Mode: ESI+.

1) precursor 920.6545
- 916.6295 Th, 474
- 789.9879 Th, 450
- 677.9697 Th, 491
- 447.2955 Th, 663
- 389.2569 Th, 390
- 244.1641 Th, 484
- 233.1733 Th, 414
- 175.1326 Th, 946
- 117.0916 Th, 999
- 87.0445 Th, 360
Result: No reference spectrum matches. No formula scored well. Fragments with one fitting formula: 117.0916 C6H13O2+, 87.0445 C4H7O2+. RT 9.5 min.

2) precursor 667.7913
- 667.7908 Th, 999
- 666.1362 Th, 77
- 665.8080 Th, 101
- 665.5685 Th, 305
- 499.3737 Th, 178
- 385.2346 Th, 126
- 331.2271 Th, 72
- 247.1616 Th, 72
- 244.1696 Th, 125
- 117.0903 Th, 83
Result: Reads as inorganic or metal-containing ion. A better scan would help confirm this. RT 9.9 min.

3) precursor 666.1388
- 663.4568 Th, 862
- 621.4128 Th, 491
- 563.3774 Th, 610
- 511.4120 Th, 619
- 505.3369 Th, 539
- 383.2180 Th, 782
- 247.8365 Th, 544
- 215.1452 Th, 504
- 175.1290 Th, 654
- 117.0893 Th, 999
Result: Reads as inorganic or metal-containing ion. A better scan would help confirm this. RT 9.9 min.

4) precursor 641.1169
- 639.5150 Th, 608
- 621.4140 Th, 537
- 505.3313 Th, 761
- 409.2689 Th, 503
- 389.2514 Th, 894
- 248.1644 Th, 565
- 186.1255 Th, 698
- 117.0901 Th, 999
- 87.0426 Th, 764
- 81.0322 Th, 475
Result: Ion formula probably C30H25O16+. A better scan would help confirm this. Much of the strong signal is not assigned to this ion. RT 9.8 min.

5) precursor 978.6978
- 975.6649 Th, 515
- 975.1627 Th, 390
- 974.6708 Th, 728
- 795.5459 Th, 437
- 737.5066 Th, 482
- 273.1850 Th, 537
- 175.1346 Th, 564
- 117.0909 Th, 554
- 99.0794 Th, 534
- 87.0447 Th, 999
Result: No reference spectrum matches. No formula scored well. Fragments with one fitting formula: 117.0909 C6H13O2+, 87.0447 C4H7O2+. RT 10.0 min.

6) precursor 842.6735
- 840.6746 Th, 256
- 840.2703 Th, 227
- 839.5845 Th, 247
- 681.6223 Th, 416
- 680.6176 Th, 999 (C42H82NO5+ (loss of C6H10O5))
- 675.4963 Th, 182
- 663.6176 Th, 345
- 662.6049 Th, 425 (C42H80NO4+ (loss of C6H12O6))
- 227.2007 Th, 240 (C14H27O2+)
- 175.1355 Th, 236 (C12H17N+•)
Result: Ion formula probably C48H92NO10+. Likely class: Sphingolipids. RT 9.4 min.

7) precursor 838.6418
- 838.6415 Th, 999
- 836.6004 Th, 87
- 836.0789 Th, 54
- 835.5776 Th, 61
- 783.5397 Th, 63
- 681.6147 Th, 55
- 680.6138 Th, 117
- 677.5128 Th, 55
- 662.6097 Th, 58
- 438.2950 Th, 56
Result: Ion formula probably C46H89NNaO10+. This ion alone may not settle the call. RT 9.9 min.

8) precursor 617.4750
- 617.4767 Th, 647 (C38H65O6+ (precursor))
- 615.4545 Th, 178
- 614.4756 Th, 57
- 573.3603 Th, 76
- 334.2048 Th, 183
- 333.2046 Th, 999 (C20H29O4+)
- 331.2255 Th, 69 (C21H31O3+)
- 305.1746 Th, 64 (C18H25O4+)
- 303.1919 Th, 49
- 279.1621 Th, 46
Result: Ion formula probably C38H65O6+. A better scan would help confirm this. RT 9.9 min.
Candidates for C38H64O6 [M+H]+, with the chance of each: C=C1CC2OC2C2(CCC(C(=CC=CC(C)(C)O)COC(=O)CCCCCCCCCCCCCCCCC)C1CO)CO2: 0.11 | other: 0.89

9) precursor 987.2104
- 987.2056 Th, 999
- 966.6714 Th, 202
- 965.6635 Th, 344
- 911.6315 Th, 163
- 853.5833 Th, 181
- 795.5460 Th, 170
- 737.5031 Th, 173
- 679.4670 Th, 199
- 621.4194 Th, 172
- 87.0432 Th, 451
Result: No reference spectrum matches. No formula scored well. Fragments with one fitting formula: 87.0432 C4H7O2+. RT 10.1 min.

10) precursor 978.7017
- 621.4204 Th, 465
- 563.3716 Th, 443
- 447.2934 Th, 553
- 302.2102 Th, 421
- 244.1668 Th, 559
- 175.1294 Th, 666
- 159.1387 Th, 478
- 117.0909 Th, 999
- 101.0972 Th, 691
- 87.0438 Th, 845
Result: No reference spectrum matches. No formula scored well. Fragments with one fitting formula: 159.1387 C9H19O2+, 87.0438 C4H7O2+. RT 10.0 min.

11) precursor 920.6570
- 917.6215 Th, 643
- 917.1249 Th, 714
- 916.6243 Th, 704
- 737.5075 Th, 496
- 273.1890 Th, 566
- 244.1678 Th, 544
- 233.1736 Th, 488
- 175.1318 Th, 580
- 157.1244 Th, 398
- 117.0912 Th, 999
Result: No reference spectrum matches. No formula scored well. Fragments with one fitting formula: 117.0912 C6H13O2+. RT 9.5 min.

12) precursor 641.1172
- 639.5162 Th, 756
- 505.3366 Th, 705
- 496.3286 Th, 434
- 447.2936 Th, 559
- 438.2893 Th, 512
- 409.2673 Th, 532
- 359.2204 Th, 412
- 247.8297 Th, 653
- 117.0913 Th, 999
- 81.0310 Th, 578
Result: Ion formula probably C30H25O16+. A better scan would help confirm this. Much of the strong signal is not assigned to this ion. RT 9.8 min.

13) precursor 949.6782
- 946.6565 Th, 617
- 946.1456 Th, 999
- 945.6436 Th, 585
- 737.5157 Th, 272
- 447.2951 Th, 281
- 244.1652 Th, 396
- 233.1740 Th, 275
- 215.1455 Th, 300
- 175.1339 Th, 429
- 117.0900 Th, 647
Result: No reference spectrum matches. No formula scored well. RT 9.8 min.

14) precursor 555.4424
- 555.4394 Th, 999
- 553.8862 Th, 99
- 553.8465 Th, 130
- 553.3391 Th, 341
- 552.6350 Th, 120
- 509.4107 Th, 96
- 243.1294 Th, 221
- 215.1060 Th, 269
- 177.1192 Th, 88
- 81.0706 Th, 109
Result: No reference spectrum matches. No formula scored well. Fragments with one fitting formula: 81.0706 C6H9+. RT 10.1 min.

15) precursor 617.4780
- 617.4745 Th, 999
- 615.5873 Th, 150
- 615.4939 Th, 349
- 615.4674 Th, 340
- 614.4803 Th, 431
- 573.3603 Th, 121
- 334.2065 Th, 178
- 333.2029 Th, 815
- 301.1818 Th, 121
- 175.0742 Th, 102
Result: Ion formula probably C38H65O6+. A better scan would help confirm this. RT 9.8 min.

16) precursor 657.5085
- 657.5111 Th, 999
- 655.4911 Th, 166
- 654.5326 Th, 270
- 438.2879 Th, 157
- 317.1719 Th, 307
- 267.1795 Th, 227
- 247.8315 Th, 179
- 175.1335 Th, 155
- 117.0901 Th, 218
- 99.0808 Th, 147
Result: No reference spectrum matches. No formula scored well. Fragments with one fitting formula: 99.0808 C6H11O+. RT 10.0 min.

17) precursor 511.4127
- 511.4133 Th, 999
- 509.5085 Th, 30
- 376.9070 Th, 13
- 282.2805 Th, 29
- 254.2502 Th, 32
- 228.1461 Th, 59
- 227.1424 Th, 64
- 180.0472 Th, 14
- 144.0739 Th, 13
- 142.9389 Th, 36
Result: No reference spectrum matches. No formula scored well. RT 9.7 min.

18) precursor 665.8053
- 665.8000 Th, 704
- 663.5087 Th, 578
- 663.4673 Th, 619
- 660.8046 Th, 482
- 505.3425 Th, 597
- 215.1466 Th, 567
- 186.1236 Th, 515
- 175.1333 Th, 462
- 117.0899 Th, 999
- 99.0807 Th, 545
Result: Reads as inorganic or metal-containing ion. A better scan would help confirm this. RT 9.9 min.

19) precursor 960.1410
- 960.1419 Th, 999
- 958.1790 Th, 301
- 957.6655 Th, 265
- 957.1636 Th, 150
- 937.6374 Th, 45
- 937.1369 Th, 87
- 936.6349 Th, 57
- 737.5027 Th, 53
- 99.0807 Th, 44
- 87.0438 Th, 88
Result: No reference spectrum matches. No formula scored well. Fragments with one fitting formula: 99.0807 C6H11O+, 87.0438 C4H7O2+. RT 9.9 min.

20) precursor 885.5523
- 885.5526 Th, 999 (C55H73N4O6+ (precursor))
- 882.6585 Th, 128
- 608.2595 Th, 218
- 607.2552 Th, 606 (C35H35N4O6+)
- 606.2482 Th, 178 (C35H34N4O6+•)
- 579.2593 Th, 101 (C34H35N4O5+)
- 548.2369 Th, 229
- 547.2341 Th, 529 (C33H31N4O4+)
- 545.2206 Th, 79 (C33H29N4O4+)
- 87.0433 Th, 77 (C4H7O2+)
Result: C55H73N4O6+; most likely C55H72N4O6 as [M+H]+. No structure assigned. Likely class: Tetrapyrroles and derivatives. RT 9.4 min.
Candidates for C55H72N4O6 [M+H]+, with the chance of each: C=CC1=C(C)C2=NC1=CC1=NC(=C(CC)C1=CO)C=c1[nH]c3c(c1C)C(=O)C(C(=O)OC)C=3C1=NC(=C2)C(C)C1CCC(=O)OCC=C(C)CCCC(C)CCCC(C)CCCC(C)C: 0.30 | C=CC1=C(C)C2=NC1=CC1=NC(=CC3=NC4=C(C5=NC(=C2)C(C)C5CCC(=O)OCC=C(C)CCCC(C)CCCC(C)CCCC(C)C)C(O)(C(=O)OC)C(=O)C4=C3C)C(CC)=C1C: 0.07 | C=CC1=C2C=C3N=C(C=c4[nH]c5c(c4C)C(=O)C(C(=O)OC)C=5C4=NC(=CC(=N2)C1=CO)C(C)C4CCC(=O)OCC=C(C)CCCC(C)CCCC(C)CCCC(C)C)C(CC)=C3C: 0.04 | other: 0.59

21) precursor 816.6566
- 815.0275 Th, 243
- 814.5811 Th, 276
- 814.5375 Th, 287
- 813.6025 Th, 361
- 656.6081 Th, 171
- 655.6091 Th, 606
- 654.6042 Th, 999 (C40H80NO5+ (loss of C6H10O5))
- 636.5950 Th, 681 (C40H78NO4+ (loss of C6H12O6))
- 280.2642 Th, 308 (C18H34NO+)
- 262.2498 Th, 257
Result: Probably HexCer 40:1;O4, C46H89NO10, as [M+H]+. RT 9.9 min.

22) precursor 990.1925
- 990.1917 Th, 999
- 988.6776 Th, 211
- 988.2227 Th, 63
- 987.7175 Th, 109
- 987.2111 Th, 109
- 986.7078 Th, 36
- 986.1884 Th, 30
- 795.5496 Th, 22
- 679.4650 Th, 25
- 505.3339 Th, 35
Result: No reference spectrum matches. No formula scored well. RT 9.9 min.

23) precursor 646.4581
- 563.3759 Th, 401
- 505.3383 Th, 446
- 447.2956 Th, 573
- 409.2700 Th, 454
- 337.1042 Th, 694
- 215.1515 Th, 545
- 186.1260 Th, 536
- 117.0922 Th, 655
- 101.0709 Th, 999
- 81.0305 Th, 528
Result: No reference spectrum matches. No formula scored well. Fragments with one fitting formula: 101.0709 C4H9N2O+. RT 9.7 min.

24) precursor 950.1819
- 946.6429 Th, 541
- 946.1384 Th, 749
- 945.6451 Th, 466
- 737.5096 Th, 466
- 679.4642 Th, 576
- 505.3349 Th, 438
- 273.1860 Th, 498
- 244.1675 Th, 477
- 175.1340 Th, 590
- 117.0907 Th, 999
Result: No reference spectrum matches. No formula scored well. RT 9.8 min.

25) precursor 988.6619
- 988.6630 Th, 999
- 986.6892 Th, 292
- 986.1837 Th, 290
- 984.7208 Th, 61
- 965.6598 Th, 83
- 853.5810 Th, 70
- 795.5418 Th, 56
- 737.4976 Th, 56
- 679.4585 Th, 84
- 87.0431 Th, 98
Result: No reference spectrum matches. No formula scored well. Fragments with one fitting formula: 87.0431 C4H7O2+. RT 10.0 min.

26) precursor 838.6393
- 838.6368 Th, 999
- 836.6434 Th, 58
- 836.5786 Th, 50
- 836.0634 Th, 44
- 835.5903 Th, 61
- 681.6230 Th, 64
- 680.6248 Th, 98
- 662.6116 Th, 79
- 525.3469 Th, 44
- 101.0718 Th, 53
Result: Composition C46H89NNaO10+; not identified further. This ion alone may not settle the call. RT 9.9 min.

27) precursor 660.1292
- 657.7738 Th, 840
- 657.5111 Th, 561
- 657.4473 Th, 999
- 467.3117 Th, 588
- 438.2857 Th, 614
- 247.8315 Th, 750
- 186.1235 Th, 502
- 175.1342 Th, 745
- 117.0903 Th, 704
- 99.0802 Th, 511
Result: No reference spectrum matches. No formula scored well. RT 10.0 min.

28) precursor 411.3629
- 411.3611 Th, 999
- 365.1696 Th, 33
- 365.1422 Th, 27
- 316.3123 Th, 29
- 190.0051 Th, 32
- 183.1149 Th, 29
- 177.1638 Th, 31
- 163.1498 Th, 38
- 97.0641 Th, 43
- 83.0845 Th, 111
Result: Ion formula probably C29H47O+. RT 9.7 min.

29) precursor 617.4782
- 617.4749 Th, 620 (C36H66NaO6+ (precursor))
- 615.5759 Th, 83
- 615.4916 Th, 174
- 615.4043 Th, 50
- 614.4735 Th, 60
- 614.4149 Th, 65
- 334.2077 Th, 229
- 333.2033 Th, 999 (C18H30NaO4+)
- 331.2314 Th, 51
- 303.1958 Th, 51 (C19H27O3+)
Result: Ion formula probably C36H66NaO6+. RT 10.0 min.

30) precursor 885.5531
- 885.5524 Th, 999 (C55H73N4O6+ (precursor))
- 882.6656 Th, 78
- 608.2574 Th, 203
- 607.2543 Th, 516 (C35H35N4O6+)
- 606.2475 Th, 174 (C35H34N4O6+•)
- 579.2579 Th, 98 (C34H35N4O5+)
- 548.2364 Th, 179
- 547.2332 Th, 555 (C33H31N4O4+)
- 519.2411 Th, 69 (C32H31N4O3+)
- 473.2040 Th, 58 (C28H29N2O5+)
Result: C55H73N4O6+; most likely C55H72N4O6 as [M+H]+. No structure assigned. Likely class: Tetrapyrroles and derivatives. RT 9.4 min.
Candidates for C55H72N4O6 [M+H]+, with the chance of each: C=CC1=C(C)C2=NC1=CC1=NC(=C(CC)C1=CO)C=c1[nH]c3c(c1C)C(=O)C(C(=O)OC)C=3C1=NC(=C2)C(C)C1CCC(=O)OCC=C(C)CCCC(C)CCCC(C)CCCC(C)C: 0.30 | C=CC1=C(C)C2=NC1=CC1=NC(=CC3=NC4=C(C5=NC(=C2)C(C)C5CCC(=O)OCC=C(C)CCCC(C)CCCC(C)CCCC(C)C)C(O)(C(=O)OC)C(=O)C4=C3C)C(CC)=C1C: 0.07 | C=CC1=C2C=C3N=C(C=c4[nH]c5c(c4C)C(=O)C(C(=O)OC)C=5C4=NC(=CC(=N2)C1=CO)C(C)C4CCC(=O)OCC=C(C)CCCC(C)CCCC(C)CCCC(C)C)C(CC)=C3C: 0.04 | other: 0.59

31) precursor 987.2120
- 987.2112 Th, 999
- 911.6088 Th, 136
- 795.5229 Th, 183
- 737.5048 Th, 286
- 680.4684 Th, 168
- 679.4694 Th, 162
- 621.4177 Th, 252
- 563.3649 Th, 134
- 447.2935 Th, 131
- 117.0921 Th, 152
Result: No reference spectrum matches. No formula scored well. RT 9.9 min.

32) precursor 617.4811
- 617.4744 Th, 886 (C38H65O6+ (precursor))
- 615.5834 Th, 35
- 615.4908 Th, 143
- 615.4526 Th, 93
- 614.4878 Th, 44
- 515.3201 Th, 41
- 335.2061 Th, 45
- 334.2054 Th, 176
- 333.2038 Th, 999 (C20H29O4+)
- 303.1943 Th, 36
Result: Ion formula probably C38H65O6+. A better scan would help confirm this. RT 10.0 min.
Candidates for C38H64O6 [M+H]+, with the chance of each: C=C1CC2OC2C2(CCC(C(=CC=CC(C)(C)O)COC(=O)CCCCCCCCCCCCCCCCC)C1CO)CO2: 0.13 | other: 0.87

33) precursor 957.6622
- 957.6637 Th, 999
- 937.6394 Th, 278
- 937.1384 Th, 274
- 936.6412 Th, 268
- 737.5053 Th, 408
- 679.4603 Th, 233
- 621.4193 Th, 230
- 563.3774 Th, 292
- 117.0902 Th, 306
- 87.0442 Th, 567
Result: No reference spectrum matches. No formula scored well. Fragments with one fitting formula: 87.0442 C4H7O2+. RT 9.9 min.

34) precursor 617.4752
- 617.4747 Th, 992 (C36H66NaO6+ (precursor))
- 615.5827 Th, 90
- 615.4865 Th, 175
- 614.4865 Th, 230
- 613.4742 Th, 58
- 515.3232 Th, 46
- 334.2071 Th, 193
- 333.2038 Th, 999
- 302.1846 Th, 44
- 301.1756 Th, 63 (C17H26NaO3+)
Result: Ion formula probably C36H66NaO6+. RT 9.8 min.

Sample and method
Source: Homo sapiens
MS platform: maXis
Material: feces
Title: Danone fermentation study
